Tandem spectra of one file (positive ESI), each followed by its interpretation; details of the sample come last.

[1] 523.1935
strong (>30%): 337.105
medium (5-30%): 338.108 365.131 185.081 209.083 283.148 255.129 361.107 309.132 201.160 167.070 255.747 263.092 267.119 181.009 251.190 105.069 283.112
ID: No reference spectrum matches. Tentative formulas, best first: C24H31N2O11+ 0.09. It comes off at 130 s.

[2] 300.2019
strong (>30%): 283.176 [C12H27O7+ (loss of NH3)]
medium (5-30%): 284.179 177.112 133.085 [C6H13O3+ (piece *CCOCCOCCO)] 137.060 [C8H9O2+ (loss of C4H21NO5)] 99.044 [C5H7O2+] 89.059 [C4H9O2+ (piece *CCOCCO)] 283.083 221.133 135.078
weak (<5%): 204.075 259.058 236.066
ID: Likely Hexaethylene glycol, OCCOCCOCCOCCOCCOCCO (C12H26O7, [M+NH4]+). Class: Organooxygen compounds. A better scan would help confirm this. It comes off at 131 s.
Candidates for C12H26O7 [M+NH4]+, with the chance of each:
  Hexaethylene glycol, OCCOCCOCCOCCOCCOCCO 0.86
  none of these 0.14

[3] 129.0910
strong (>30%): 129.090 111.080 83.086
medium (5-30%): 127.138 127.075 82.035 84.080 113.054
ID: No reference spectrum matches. No formula scored well. Precursor loses H2O to 111.080, CH2O2 to 83.086. Low-mass fragments fit 84.080 C5H10N+, 83.086 C6H11+. Possible markers: 84.080 (lysine or pipecolate immonium). It comes off at 132 s.

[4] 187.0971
strong (>30%): 187.097 [C9H15O4+ precursor] 123.081 [C8H11O+ (loss of CH2O2 + H2O)] 151.076 [C9H11O2+ (loss of 2 H2O)] 169.086 [C9H13O3+ (loss of H2O)]
medium (5-30%): 95.086 [C7H11+ (loss of C2H4O4)] 141.092 [C8H13O2+ (loss of CH2O2)] 170.090 154.059 169.127 171.143 81.068 124.084
weak (<5%): 142.094 171.099 112.088 147.880 127.076 [C7H11O2+ (loss of C2H4O2)] 168.165
ID: C9H15O4+; most likely C9H14O4 as [M+H]+. No structure assigned. It comes off at 136 s.

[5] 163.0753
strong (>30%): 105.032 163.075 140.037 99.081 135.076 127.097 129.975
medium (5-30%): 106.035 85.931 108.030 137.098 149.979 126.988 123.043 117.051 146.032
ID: C10H11O2+; most likely C10H10O2 as [M+H]+. No structure assigned. It comes off at 137 s.

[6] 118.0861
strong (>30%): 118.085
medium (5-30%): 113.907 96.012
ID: Best ion formula, uncertain: C5H12NO2+. A better scan would help confirm this. It comes off at 138 s.

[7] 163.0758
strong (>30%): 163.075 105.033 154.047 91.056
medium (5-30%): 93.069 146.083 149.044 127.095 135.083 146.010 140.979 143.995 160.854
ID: Best ion formula, uncertain: C10H11O2+. May be an in-source fragment. It comes off at 143 s.

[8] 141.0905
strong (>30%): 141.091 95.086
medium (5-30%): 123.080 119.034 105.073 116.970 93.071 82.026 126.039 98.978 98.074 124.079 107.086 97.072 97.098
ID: Best ion formula, uncertain: C8H13O2+. It comes off at 148 s.

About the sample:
Sample origin: Homo sapiens
Mass spectrometer: maXis
Preparation in this study: Swabs of body sites and surfboard extracted; C18 reversed-phase LC-MS in positive mode on a maXis QTOF.
Material: skin swab: Chest
Method: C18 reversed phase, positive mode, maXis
Data set: Surferbiome Ireland
